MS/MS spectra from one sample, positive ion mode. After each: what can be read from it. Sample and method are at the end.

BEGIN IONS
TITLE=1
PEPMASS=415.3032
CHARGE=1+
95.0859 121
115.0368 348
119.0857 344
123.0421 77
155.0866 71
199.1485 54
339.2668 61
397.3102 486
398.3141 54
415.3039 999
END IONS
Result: By mass alone: 119.0857 C9H11+, 95.0859 C7H11+. No formula scored well. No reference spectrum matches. RT 381 s.

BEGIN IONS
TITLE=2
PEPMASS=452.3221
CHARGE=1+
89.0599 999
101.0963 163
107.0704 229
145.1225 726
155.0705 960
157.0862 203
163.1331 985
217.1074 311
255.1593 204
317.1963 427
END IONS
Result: Likely Bis[2-(2-butoxyethoxy)ethyl] hexandioate, CCCCOCCOCCOC(=O)CCCCC(=O)OCCOCCOCCCC (C22H42O8, [M+NH4]+). Confidence 0.71. RT 381 s.
Annotated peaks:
  217.1074 C10H17O5+
  163.1331 C8H19O3+ (piece *OCCOCCOCCCC)
  157.0862 C8H13O3+
  155.0705 C8H11O3+
  145.1225 C8H17O2+ (piece *CCOCCOCCCC)
  107.0704 C4H11O3+
  101.0963 C6H13O+ (piece *CCOCCCC)
  89.0599 C4H9O2+
Candidates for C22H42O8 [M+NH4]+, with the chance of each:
  71% Bis[2-(2-butoxyethoxy)ethyl] hexandioate, CCCCOCCOCCOC(=O)CCCCC(=O)OCCOCCOCCCC
  3% bis[2-(2-butoxyethoxy)ethyl] 2-propylpropanedioate, CCCCOCCOCCOC(=O)C(CCC)C(=O)OCCOCCOCCCC
  26% none of these

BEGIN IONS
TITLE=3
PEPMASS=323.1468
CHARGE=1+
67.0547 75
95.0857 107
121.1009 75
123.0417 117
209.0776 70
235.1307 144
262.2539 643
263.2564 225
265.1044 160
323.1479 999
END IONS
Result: Tentative composition C15H24NaO6+. A better scan would help confirm this. RT 383 s.

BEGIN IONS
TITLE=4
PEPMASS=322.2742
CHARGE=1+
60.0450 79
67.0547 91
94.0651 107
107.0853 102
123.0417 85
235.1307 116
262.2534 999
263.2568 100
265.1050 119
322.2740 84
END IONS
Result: Tentatively the lipid Cer 20:2;O2 (C20H37NO3, [M+H-H2O]+). Confidence 0.52. RT 383 s.
Annotated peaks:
  322.2740 C20H36NO2+ precursor
  262.2534 C18H32N+ (C2H4O2 lost)
  107.0853 C8H11+
  94.0651 C6H8N+
  67.0547 C5H7+
  60.0450 C2H6NO+

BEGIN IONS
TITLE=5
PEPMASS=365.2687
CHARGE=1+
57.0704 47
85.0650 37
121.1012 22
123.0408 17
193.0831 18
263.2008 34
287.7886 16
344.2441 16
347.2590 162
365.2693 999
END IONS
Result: Ion C22H37O4+, likely [M+H]+ of C22H36O4; structure open. Confidence 0.74. RT 384 s.
Annotated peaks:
  365.2693 C22H37O4+ precursor
  347.2590 C22H35O3+ (H2O lost)
  263.2008 C17H27O2+
  121.1012 C9H13+
  85.0650 C5H9O+
  57.0704 C4H9+
Candidates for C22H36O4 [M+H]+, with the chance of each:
  13% CC(C)CCC(=O)C1(C)C(O)=C(C(=O)CC(C)C)C(=O)C1CCC(C)C
  10% CC(C)CCC1=C(O)C(C)(CCC(C)C)C(=O)C(C(=O)CC(C)C)=C1O
  4% CCC(C)C(=O)C1=C(O)C(CCC(C)C)=C(O)C(C)(CCC(C)C)C1=O (in silico)
  73% none of these

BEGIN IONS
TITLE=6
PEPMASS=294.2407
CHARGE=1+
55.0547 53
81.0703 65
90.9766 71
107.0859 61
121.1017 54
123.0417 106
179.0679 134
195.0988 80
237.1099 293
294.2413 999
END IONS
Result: By mass alone: 81.0703 C6H9+, 55.0547 C4H7+. No formula scored well. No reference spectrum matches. RT 387 s.

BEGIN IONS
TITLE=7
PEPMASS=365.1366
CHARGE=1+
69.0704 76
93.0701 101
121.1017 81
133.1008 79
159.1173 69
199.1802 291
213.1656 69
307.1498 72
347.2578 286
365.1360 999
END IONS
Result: Tentative composition C20H22NaO5+. A better scan would help confirm this. RT 388 s.

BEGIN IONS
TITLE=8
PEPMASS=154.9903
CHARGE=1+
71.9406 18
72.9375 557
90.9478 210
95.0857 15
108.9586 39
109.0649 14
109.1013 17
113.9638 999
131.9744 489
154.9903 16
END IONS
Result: Likely inorganic or metal-containing ion. Confidence 0.80. RT 388 s.

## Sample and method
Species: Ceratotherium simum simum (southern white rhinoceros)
MS platform: Q Exactive
Study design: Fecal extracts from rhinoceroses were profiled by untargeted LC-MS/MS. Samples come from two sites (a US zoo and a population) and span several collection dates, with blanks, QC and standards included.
Health: healthy
Method: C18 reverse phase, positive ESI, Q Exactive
Material: feces
Sex: female
Extract: methanol-water (1:1)
Data set: SD Zoo - Rhino fecal samples 2019
